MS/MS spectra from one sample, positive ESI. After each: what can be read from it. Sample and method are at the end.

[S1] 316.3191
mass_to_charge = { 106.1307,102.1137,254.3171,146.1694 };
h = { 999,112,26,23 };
Ion formula probably C19H42NO2+. A better scan would help confirm this. Much of the strong signal is not assigned to this ion. RT = 11.3 min

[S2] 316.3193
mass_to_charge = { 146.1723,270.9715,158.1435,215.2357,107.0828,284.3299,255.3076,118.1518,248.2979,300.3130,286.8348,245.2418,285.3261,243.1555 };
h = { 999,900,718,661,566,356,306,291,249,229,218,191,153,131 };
Ion formula probably C19H42NO2+. A better scan would help confirm this. Much of the strong signal is not assigned to this ion. RT = 11.3 min

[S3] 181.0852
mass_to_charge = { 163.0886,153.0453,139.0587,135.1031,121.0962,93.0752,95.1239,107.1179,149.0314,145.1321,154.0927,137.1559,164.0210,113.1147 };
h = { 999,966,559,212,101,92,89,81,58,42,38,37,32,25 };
Ion formula probably C10H13O3+. A better scan would help confirm this. Much of the strong signal is not assigned to this ion. RT = 11.4 min

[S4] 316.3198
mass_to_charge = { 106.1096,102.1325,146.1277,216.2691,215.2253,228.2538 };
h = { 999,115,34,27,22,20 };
Ion formula probably C19H42NO2+. A better scan would help confirm this. Much of the strong signal is not assigned to this ion. RT = 11.4 min

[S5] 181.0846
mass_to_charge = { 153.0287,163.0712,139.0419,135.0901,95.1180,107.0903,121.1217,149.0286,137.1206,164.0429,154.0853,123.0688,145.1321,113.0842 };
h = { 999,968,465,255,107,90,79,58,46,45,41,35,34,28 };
Ion formula probably C10H13O3+. A better scan would help confirm this. Much of the strong signal is not assigned to this ion. RT = 11.3 min

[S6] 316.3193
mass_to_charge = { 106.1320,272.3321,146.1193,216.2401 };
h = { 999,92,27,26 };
Ion formula probably C19H42NO2+. A better scan would help confirm this. Much of the strong signal is not assigned to this ion. RT = 11.3 min

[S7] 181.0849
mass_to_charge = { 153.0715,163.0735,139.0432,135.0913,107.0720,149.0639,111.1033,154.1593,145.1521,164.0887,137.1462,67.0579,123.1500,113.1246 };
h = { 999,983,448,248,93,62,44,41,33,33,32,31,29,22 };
Ion formula probably C10H13O3+. A better scan would help confirm this. Much of the strong signal is not assigned to this ion. RT = 11.4 min

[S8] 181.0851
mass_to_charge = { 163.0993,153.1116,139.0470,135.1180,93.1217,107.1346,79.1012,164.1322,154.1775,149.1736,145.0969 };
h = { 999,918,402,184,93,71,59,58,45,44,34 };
Ion formula probably C10H13O3+. A better scan would help confirm this. Much of the strong signal is not assigned to this ion. RT = 11.4 min

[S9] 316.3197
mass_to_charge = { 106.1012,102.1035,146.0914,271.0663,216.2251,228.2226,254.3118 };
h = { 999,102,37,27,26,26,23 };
Ion formula probably C19H42NO2+. A better scan would help confirm this. Much of the strong signal is not assigned to this ion. RT = 11.3 min

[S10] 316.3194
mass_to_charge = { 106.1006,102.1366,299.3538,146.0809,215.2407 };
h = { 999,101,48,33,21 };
Ion formula probably C19H42NO2+. A better scan would help confirm this. Much of the strong signal is not assigned to this ion. RT = 11.4 min

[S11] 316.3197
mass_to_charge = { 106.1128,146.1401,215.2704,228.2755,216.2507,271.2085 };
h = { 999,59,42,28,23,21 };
Ion formula probably C19H42NO2+. A better scan would help confirm this. Much of the strong signal is not assigned to this ion. RT = 11.4 min

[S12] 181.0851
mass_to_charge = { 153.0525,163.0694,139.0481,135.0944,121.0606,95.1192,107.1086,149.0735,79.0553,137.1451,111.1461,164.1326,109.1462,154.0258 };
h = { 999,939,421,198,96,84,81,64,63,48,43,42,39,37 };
Ion formula probably C10H13O3+. A better scan would help confirm this. Much of the strong signal is not assigned to this ion. RT = 11.4 min

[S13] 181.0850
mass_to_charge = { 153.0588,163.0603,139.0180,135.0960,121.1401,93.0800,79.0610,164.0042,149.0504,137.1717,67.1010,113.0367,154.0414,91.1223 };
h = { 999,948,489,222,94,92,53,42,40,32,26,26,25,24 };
Ion formula probably C10H13O3+. A better scan would help confirm this. Much of the strong signal is not assigned to this ion. RT = 11.3 min

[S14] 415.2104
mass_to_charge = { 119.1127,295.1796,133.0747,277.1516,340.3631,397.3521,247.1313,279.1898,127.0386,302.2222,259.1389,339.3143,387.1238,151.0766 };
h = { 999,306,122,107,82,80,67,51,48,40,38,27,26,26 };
Ion formula probably C22H32NaO6+. A better scan would help confirm this. Much of the strong signal is not assigned to this ion. RT = 11.4 min

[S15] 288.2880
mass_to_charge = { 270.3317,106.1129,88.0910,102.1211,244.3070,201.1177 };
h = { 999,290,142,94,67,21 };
Ion formula probably C17H38NO2+. A better scan would help confirm this. Much of the strong signal is not assigned to this ion. RT = 11.3 min

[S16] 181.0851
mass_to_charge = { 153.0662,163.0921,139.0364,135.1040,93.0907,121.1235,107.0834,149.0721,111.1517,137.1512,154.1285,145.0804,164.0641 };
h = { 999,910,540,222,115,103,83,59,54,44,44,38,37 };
Ion formula probably C10H13O3+. A better scan would help confirm this. Much of the strong signal is not assigned to this ion. RT = 11.3 min

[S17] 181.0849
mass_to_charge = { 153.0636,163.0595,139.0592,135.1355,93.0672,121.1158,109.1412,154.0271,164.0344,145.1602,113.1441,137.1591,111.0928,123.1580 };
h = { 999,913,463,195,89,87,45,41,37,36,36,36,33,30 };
Ion formula probably C10H13O3+. A better scan would help confirm this. Much of the strong signal is not assigned to this ion. RT = 11.3 min

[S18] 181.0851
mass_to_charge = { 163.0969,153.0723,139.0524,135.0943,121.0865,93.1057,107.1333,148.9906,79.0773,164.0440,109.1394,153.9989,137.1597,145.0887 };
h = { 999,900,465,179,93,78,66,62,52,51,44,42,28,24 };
Ion formula probably C10H13O3+. A better scan would help confirm this. Much of the strong signal is not assigned to this ion. RT = 11.4 min

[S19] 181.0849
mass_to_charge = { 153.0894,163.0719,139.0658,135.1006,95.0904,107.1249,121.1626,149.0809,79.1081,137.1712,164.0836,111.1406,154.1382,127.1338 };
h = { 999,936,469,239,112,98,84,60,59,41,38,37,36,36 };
Ion formula probably C10H13O3+. A better scan would help confirm this. RT = 11.3 min

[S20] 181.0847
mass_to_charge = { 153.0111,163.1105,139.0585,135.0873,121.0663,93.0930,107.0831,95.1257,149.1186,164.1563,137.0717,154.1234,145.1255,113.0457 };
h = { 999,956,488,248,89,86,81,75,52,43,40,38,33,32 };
Ion formula probably C10H13O3+. A better scan would help confirm this. Much of the strong signal is not assigned to this ion. RT = 11.3 min

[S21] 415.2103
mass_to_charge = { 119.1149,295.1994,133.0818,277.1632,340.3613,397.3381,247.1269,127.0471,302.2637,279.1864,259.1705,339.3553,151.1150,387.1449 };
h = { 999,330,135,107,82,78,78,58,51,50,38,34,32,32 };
Ion formula probably C24H31O6+. A better scan would help confirm this. Much of the strong signal is not assigned to this ion. RT = 11.4 min

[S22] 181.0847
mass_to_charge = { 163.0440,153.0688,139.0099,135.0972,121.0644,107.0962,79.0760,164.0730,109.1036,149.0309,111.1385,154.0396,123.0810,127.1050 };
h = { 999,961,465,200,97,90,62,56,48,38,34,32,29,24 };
Ion formula probably C10H13O3+. A better scan would help confirm this. Much of the strong signal is not assigned to this ion. RT = 11.3 min

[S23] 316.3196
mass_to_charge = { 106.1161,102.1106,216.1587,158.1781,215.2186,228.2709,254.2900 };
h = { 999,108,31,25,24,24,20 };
Ion formula probably C19H42NO2+. A better scan would help confirm this. Much of the strong signal is not assigned to this ion. RT = 11.4 min

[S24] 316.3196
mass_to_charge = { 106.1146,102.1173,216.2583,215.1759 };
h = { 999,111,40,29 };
Ion formula probably C19H42NO2+. A better scan would help confirm this. Much of the strong signal is not assigned to this ion. RT = 11.4 min

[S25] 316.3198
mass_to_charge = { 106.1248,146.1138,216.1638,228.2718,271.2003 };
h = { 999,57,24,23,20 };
Ion formula probably C19H42NO2+. A better scan would help confirm this. Much of the strong signal is not assigned to this ion. RT = 11.4 min

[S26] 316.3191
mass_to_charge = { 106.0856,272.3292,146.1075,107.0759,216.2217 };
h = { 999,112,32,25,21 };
Ion formula probably C19H42NO2+. A better scan would help confirm this. Confidence 0.73. RT = 11.3 min

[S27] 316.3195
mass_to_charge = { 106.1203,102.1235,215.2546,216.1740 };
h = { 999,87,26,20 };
Ion formula probably C19H42NO2+. A better scan would help confirm this. Much of the strong signal is not assigned to this ion. RT = 11.3 min

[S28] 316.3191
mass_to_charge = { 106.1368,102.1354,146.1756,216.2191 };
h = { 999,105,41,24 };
Ion formula probably C19H42NO2+. A better scan would help confirm this. Much of the strong signal is not assigned to this ion. RT = 11.3 min

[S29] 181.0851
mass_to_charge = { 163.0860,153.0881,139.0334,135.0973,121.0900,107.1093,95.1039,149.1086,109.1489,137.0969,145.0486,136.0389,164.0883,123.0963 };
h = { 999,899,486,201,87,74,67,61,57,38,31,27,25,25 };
Ion formula probably C10H13O3+. A better scan would help confirm this. Much of the strong signal is not assigned to this ion. RT = 11.4 min

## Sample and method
Species: Homo sapiens
MS platform: LTQ Orbitrap Velos (Thermo Scientific)
This injection: material: maternal plasma
Data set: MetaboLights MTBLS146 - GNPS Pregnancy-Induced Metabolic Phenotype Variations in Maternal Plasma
